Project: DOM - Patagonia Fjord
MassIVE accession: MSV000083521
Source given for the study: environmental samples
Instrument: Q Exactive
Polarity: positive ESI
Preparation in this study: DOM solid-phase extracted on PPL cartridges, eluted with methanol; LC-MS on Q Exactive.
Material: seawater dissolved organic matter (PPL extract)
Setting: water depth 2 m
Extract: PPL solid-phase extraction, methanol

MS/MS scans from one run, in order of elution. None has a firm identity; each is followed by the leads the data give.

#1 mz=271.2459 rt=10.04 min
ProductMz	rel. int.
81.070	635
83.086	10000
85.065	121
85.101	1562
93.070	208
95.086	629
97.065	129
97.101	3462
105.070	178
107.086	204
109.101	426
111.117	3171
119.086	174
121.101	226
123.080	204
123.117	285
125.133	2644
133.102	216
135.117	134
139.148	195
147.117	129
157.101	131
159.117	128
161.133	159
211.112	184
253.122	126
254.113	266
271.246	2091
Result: Likely formula C17H34S ([M+H]+, ion C17H35S+). Confidence 0.73.
Peak formulas, by exact mass: 81.070 = C6H9+ | 83.086 = C6H11+ | 85.101 = C6H13+ | 95.086 = C7H11+ | 97.101 = C7H13+ | 109.101 = C8H13+ | 111.117 = C8H15+ | 125.133 = C9H17+ | 271.246 = precursor

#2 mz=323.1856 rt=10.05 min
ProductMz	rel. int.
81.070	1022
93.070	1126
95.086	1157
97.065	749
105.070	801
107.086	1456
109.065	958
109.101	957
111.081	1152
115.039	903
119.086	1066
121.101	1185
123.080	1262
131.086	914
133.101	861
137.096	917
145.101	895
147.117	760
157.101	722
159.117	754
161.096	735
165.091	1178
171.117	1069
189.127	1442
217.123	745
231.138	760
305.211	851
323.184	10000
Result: Best ion formula, uncertain: C18H27O5+. Confidence 0.82.
Peak formulas, by exact mass: 81.070 = C6H9+ | 93.070 = C7H9+ | 95.086 = C7H11+ | 97.065 = C6H9O+ | 105.070 = C8H9+ | 107.086 = C8H11+ | 109.065 = C7H9O+ | 109.101 = C8H13+ | 111.081 = C7H11O+ | 115.039 = C5H7O3+ | 119.086 = C9H11+ | 131.086 = C10H11+ | 137.096 = C9H13O+ | 145.101 = C11H13+ | 147.117 = C11H15+ | 157.101 = C12H13+ | 159.117 = C12H15+ | 161.096 = C11H13O+ | 165.091 = C10H13O2+ | 171.117 = C13H15+ | 189.127 = C13H17O+ | 217.123 = C14H17O2+ | 231.138 = C15H19O2+ | 323.184 = precursor

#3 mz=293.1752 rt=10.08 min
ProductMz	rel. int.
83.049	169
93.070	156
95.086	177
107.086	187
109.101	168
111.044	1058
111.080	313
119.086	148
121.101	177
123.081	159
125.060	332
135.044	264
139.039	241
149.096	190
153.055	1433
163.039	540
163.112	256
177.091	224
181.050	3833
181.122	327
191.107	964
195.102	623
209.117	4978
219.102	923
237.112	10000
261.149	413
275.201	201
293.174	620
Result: Likely formula C17H24O4 ([M+H]+, ion C17H25O4+). Confidence 0.83.
Peak formulas, by exact mass: 111.044 = C6H7O2+ | 153.055 = C8H9O3+ | 163.039 = C9H7O3+ | 181.050 = C9H9O4+ | 191.107 = C12H15O2+ | 195.102 = C11H15O3+ | 209.117 = C12H17O3+ | 219.102 = C13H15O3+ | 237.112 = C13H17O4+ | 261.149 = C16H21O3+ | 293.174 = precursor

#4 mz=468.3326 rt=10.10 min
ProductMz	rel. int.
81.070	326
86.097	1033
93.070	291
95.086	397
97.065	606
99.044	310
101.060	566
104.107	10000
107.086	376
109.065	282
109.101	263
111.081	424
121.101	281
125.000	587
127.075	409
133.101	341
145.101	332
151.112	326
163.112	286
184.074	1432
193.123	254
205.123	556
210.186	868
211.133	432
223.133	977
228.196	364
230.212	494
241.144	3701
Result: Best ion formula, uncertain: C26H46NO6+. This spectrum alone may not be enough to confirm it. Confidence 0.66.
Peak formulas, by exact mass: 97.065 = C6H9O+ | 101.060 = C5H9O2+ | 111.081 = C7H11O+ | 127.075 = C7H11O2+ | 184.074 = C9H12O4+• | 205.123 = C13H17O2+ | 210.186 = C13H24NO+ | 211.133 = C12H19O3+ | 223.133 = C13H19O3+ | 230.212 = C13H28NO2+ | 241.144 = C13H21O4+

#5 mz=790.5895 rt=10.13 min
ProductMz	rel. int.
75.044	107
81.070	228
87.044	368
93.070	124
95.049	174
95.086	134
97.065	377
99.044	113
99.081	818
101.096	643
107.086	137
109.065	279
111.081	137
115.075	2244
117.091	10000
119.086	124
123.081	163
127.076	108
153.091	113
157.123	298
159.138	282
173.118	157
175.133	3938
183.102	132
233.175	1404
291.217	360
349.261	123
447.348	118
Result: Likely CC(O)COC(C)COC(C)COC(C)COC(C)COC(C)COC(C)COC(C)COC(C)COC(C)COC(C)COC(C)COC(C)CO (C39H80O14, [M+NH4]+). Class: Organooxygen compounds. Confidence 0.76.
Peak formulas, by exact mass: 99.081 = C6H11O+ | 101.096 = C6H13O+ | 115.075 = C6H11O2+ | 117.091 = C6H13O2+ | 175.133 = C9H19O3+ | 233.175 = C12H25O4+
Chance of each structure for C39H80O14 [M+NH4]+: 0.76 CC(O)COC(C)COC(C)COC(C)COC(C)COC(C)COC(C)COC(C)COC(C)COC(C)COC(C)COC(C)COC(C)CO | 0.24 something else

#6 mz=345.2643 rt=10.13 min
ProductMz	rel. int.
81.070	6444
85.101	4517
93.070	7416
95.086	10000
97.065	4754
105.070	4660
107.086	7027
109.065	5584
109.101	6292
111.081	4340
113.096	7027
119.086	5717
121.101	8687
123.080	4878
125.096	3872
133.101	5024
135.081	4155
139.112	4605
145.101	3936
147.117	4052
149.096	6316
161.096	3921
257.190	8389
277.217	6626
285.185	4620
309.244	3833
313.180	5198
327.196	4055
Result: Tentatively the lipid FA 18:1;O3 methyl ester (C19H36O5, [M+H]+). Confidence 0.51.
Peak formulas, by exact mass: 81.070 = C6H9+ | 85.101 = C6H13+ | 93.070 = C7H9+ | 95.086 = C7H11+ | 97.065 = C6H9O+ | 105.070 = C8H9+ | 107.086 = C8H11+ | 109.065 = C7H9O+ | 109.101 = C8H13+ | 111.081 = C7H11O+ | 113.096 = C7H13O+ | 119.086 = C9H11+ | 125.096 = C8H13O+ | 139.112 = C9H15O+ | 145.101 = C11H13+ | 147.117 = C11H15+ | 149.096 = C10H13O+ | 161.096 = C11H13O+ | 257.190 = C18H25O+ | 277.217 = C18H29O2+

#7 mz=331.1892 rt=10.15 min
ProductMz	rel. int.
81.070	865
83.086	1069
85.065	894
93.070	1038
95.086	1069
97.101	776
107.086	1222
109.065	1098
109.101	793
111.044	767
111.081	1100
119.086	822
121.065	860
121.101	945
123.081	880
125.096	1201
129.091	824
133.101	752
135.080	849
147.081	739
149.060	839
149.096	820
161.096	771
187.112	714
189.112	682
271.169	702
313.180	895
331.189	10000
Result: Best ion formula, uncertain: C18H28NaO4+. This ion alone may not settle the call. Confidence 0.84.
Peak formulas, by exact mass: 81.070 = C6H9+ | 83.086 = C6H11+ | 85.065 = C5H9O+ | 93.070 = C7H9+ | 95.086 = C7H11+ | 97.101 = C7H13+ | 107.086 = C8H11+ | 109.065 = C7H9O+ | 109.101 = C8H13+ | 111.044 = C6H7O2+ | 111.081 = C7H11O+ | 119.086 = C9H11+ | 121.065 = C8H9O+ | 125.096 = C8H13O+ | 129.091 = C7H13O2+ | 147.081 = C10H11O+ | 149.060 = C9H9O2+ | 149.096 = C10H13O+ | 161.096 = C11H13O+ | 187.112 = C13H15O+ | 189.112 = C9H17O4+ | 271.169 = C18H23O2+ | 331.189 = precursor

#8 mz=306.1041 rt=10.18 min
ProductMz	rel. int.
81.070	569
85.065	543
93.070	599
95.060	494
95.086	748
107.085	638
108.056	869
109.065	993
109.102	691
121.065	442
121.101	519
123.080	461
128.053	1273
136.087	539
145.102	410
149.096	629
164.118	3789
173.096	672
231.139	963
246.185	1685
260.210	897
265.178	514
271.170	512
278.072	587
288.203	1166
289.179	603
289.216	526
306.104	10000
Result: [M+H]+ of C11H20N3O3PS; probably CCN(CC)c1nc(C)cc(OP(=S)(OC)OC)n1 or a near isomer. Confidence 0.87.
Peak formulas, by exact mass: 81.070 = C6H9+ | 93.070 = C7H9+ | 95.060 = C5H7N2+ | 95.086 = C7H11+ | 107.085 = C8H11+ | 108.056 = C5H6N3+ | 109.102 = C8H13+ | 128.053 = C6H10NS+ | 136.087 = C7H10N3+ | 164.118 = C9H14N3+ | 278.072 = C9H17N3O3PS+ | 306.104 = precursor
Chance of each structure for C11H20N3O3PS [M+H]+: 0.39 CCN(CC)c1nc(C)cc(OP(=S)(OC)OC)n1 | 0.61 something else

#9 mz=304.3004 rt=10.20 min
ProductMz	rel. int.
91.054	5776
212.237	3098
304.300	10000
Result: Benzododecinium, CCCCCCCCCCCC[N+](C)(C)Cc1ccccc1 or a close isomer (C21H38N, [M]+). Class: Benzene and substituted derivatives. Confidence 0.97.
Peak formulas, by exact mass: 91.054 = C7H7+ | 212.237 = C14H30N+ | 304.300 = precursor
Chance of each structure for C21H38N [M]+: 0.97 Benzododecinium, CCCCCCCCCCCC[N+](C)(C)Cc1ccccc1 | 0.03 something else

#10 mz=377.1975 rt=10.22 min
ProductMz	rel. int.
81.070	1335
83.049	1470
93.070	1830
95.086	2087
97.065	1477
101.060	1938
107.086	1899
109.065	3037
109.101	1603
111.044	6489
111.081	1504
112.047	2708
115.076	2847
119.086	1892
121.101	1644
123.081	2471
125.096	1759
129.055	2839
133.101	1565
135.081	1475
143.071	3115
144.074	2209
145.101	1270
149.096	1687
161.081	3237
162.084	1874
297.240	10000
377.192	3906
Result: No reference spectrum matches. No formula scored well. Precursor loses SO3 to 297.240. Small ions: 161.081 C7H13O4+, 149.096 C10H13O+, 145.101 C11H13+, 143.071 C7H11O3+, 129.055 C6H9O3+, 125.096 C8H13O+, 119.086 C9H11+, 115.076 C6H11O2+, 111.081 C7H11O+, 111.044 C6H7O2+, 109.101 C8H13+, 109.065 C7H9O+, 107.086 C8H11+, 101.060 C5H9O2+, 97.065 C6H9O+, 95.086 C7H11+, 93.070 C7H9+, 83.049 C5H7O+, 81.070 C6H9+.

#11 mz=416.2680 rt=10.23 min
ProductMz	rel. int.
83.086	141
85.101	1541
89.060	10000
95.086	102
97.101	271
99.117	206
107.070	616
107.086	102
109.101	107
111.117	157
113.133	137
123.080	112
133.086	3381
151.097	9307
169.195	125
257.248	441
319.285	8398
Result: [M+NH4]+ of C18H38O7S; probably 2-[2-(2-dodecoxyethoxy)ethoxy]ethyl hydrogen sulfate, CCCCCCCCCCCCOCCOCCOCCOS(=O)(=O)O or a near isomer. Class: Organic sulfuric acids and derivatives. Confidence 0.70.
Peak formulas, by exact mass: 85.101 = C6H13+ | 89.060 = C4H9O2+ | 107.070 = C4H11O3+ | 151.097 = C6H15O4+ | 257.248 = C16H33O2+ | 319.285 = C18H39O4+
Chance of each structure for C18H38O7S [M+NH4]+: 0.70 2-[2-(2-dodecoxyethoxy)ethoxy]ethyl hydrogen sulfate, CCCCCCCCCCCCOCCOCCOCCOS(=O)(=O)O | 0.30 something else

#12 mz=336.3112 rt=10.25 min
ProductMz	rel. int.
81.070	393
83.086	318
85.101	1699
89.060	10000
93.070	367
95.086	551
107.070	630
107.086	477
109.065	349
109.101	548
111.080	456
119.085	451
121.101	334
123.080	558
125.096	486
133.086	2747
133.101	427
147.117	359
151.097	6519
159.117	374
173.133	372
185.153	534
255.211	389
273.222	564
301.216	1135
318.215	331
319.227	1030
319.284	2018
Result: Tentatively Triethylene Glycol Monododecyl Ether, CCCCCCCCCCCCOCCOCCOCCO or a related isomer (C18H38O4, [M+NH4]+). Class: Organooxygen compounds. Confidence 0.68.
Peak formulas, by exact mass: 85.101 = C6H13+ | 95.086 = C7H11+ | 107.070 = C4H11O3+ | 107.086 = C8H11+ | 109.101 = C8H13+ | 111.080 = C7H11O+ | 119.085 = C9H11+ | 125.096 = C8H13O+ | 151.097 = C6H15O4+ | 319.284 = C18H39O4+
Chance of each structure for C18H38O4 [M+NH4]+: 0.68 Triethylene Glycol Monododecyl Ether, CCCCCCCCCCCCOCCOCCOCCO | 0.32 something else

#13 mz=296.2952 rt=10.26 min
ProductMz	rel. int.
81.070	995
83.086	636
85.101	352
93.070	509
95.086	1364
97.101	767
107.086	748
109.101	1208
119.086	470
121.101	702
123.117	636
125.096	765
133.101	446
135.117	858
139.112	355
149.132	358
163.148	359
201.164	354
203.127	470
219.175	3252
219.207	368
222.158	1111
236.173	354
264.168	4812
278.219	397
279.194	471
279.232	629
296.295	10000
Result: Best ion formula, uncertain: C19H38NO+. This scan alone may not settle the call.

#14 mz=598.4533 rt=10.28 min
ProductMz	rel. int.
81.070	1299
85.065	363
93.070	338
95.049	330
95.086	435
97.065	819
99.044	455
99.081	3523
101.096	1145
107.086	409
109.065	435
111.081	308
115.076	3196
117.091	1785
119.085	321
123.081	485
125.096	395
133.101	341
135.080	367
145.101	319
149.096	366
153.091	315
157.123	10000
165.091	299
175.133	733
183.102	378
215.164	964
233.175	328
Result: Likely formula C30H60O10 ([M+NH4]+, ion C30H64NO10+). Class: Organooxygen compounds. Confidence 0.87.
Peak formulas, by exact mass: 81.070 = C6H9+ | 95.086 = C7H11+ | 97.065 = C6H9O+ | 99.044 = C5H7O2+ | 99.081 = C6H11O+ | 101.096 = C6H13O+ | 107.086 = C8H11+ | 109.065 = C7H9O+ | 115.076 = C6H11O2+ | 117.091 = C6H13O2+ | 157.123 = C9H17O2+ | 175.133 = C9H19O3+ | 215.164 = C12H23O3+
Chance of each structure for C30H60O10 [M+NH4]+: 0.16 C=CCOCC(C)OCC(C)OCC(C)OCC(C)OCC(C)OCC(C)OCC(C)OCC(C)OCC(C)O (in silico) | 0.04 C=CCOC(C)COC(C)COC(C)COC(C)COC(C)COC(C)COC(C)COC(C)COC(C)CO (in silico) | 0.03 1,5,9,13,17,21,25,29,33,37-decaoxacyclotetracontane, C1COCCCOCCCOCCCOCCCOCCCOCCCOCCCOCCCOCCCOC1 | 0.77 something else

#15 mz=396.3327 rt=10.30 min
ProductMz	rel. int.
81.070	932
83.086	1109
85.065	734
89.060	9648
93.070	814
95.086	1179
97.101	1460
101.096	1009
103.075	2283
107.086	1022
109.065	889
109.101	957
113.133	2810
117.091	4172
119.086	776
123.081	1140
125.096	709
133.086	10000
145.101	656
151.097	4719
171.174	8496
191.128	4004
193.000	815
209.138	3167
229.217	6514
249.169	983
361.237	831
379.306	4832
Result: Best ion formula, uncertain: C20H46NO6+. Confidence 0.82.
Peak formulas, by exact mass: 81.070 = C6H9+ | 83.086 = C6H11+ | 85.065 = C5H9O+ | 89.060 = C4H9O2+ | 93.070 = C7H9+ | 95.086 = C7H11+ | 97.101 = C7H13+ | 101.096 = C6H13O+ | 103.075 = C5H11O2+ | 107.086 = C8H11+ | 109.065 = C7H9O+ | 109.101 = C8H13+ | 113.133 = C8H17+ | 117.091 = C6H13O2+ | 119.086 = C9H11+ | 125.096 = C8H13O+ | 145.101 = C11H13+ | 151.097 = C6H15O4+ | 171.174 = C11H23O+ | 191.128 = C9H19O4+ | 209.138 = C9H21O5+ | 379.306 = C20H43O6+
Chance of each structure for C20H42O6 [M+NH4]+: 0.19 2-[2-[2-[2-(2-decoxyethoxy)ethoxy]ethoxy]ethoxy]ethanol, CCCCCCCCCCOCCOCCOCCOCCOCCO | 0.06 CCCCCCCCCCC(O)COCCOCCOCCOCCO | 0.05 CC(C)CCCCCCCOCCOCCOCCOCCOCCO | 0.04 CCCCCC(CCCC)OCCOCCOCCOCCOCCO | 0.66 something else

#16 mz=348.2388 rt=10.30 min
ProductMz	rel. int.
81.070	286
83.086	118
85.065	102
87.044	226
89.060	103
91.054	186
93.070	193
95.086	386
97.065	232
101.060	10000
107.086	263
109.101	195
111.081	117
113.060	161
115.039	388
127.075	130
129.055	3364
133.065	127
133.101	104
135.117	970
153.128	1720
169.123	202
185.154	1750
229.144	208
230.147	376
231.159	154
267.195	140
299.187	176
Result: Tentatively 6-(5-hexoxy-5-oxopentanoyl)oxyhexanoic acid, CCCCCCOC(=O)CCCC(=O)OCCCCCC(=O)O or a related isomer (C17H30O6, [M+NH4]+). Class: Fatty Acyls. Confidence 0.52.
Peak formulas, by exact mass: 101.060 = C5H9O2+ | 129.055 = C6H9O3+ | 135.117 = C10H15+ | 153.128 = C10H17O+ | 185.154 = C11H21O2+

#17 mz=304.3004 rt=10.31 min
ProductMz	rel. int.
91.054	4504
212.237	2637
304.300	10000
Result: Benzododecinium, CCCCCCCCCCCC[N+](C)(C)Cc1ccccc1 or a close isomer (C21H38N, [M]+). Class: Benzene and substituted derivatives. Confidence 0.97.
Peak formulas, by exact mass: 91.054 = C7H7+ | 212.237 = C14H30N+ | 304.300 = precursor
Chance of each structure for C21H38N [M]+: 0.97 Benzododecinium, CCCCCCCCCCCC[N+](C)(C)Cc1ccccc1 | 0.03 something else

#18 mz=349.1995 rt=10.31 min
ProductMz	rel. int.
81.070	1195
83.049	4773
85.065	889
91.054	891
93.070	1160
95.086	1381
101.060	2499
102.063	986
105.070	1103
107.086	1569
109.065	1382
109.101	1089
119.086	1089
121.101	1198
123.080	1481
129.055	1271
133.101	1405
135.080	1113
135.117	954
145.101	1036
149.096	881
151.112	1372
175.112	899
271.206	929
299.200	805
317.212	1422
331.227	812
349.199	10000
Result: Likely formula C18H30O5 ([M+Na]+, ion C18H30NaO5+). This ion alone may not settle the call. Confidence 0.83.
Peak formulas, by exact mass: 81.070 = C6H9+ | 83.049 = C5H7O+ | 85.065 = C5H9O+ | 91.054 = C7H7+ | 93.070 = C7H9+ | 95.086 = C7H11+ | 101.060 = C5H9O2+ | 105.070 = C8H9+ | 107.086 = C8H11+ | 109.065 = C7H9O+ | 109.101 = C8H13+ | 119.086 = C9H11+ | 129.055 = C6H9O3+ | 135.117 = C10H15+ | 145.101 = C11H13+ | 149.096 = C10H13O+ | 151.112 = C10H15O+ | 175.112 = C12H15O+ | 349.199 = precursor

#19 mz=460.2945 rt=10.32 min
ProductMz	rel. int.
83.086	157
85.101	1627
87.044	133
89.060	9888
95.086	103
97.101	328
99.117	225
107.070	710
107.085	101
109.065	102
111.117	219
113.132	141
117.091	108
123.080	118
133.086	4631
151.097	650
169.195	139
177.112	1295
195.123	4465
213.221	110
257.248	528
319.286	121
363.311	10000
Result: [M+NH4]+ of C20H42O8S; probably CCCCCCCCCCCCOCCOCCOCCOCCOS(=O)(=O)O or a near isomer. Class: Organic sulfuric acids and derivatives. Confidence 0.75.
Peak formulas, by exact mass: 85.101 = C6H13+ | 89.060 = C4H9O2+ | 107.070 = C4H11O3+ | 151.097 = C6H15O4+ | 177.112 = C8H17O4+ | 195.123 = C8H19O5+ | 257.248 = C16H33O2+ | 363.311 = C20H43O5+
Chance of each structure for C20H42O8S [M+NH4]+: 0.75 CCCCCCCCCCCCOCCOCCOCCOCCOS(=O)(=O)O | 0.25 something else
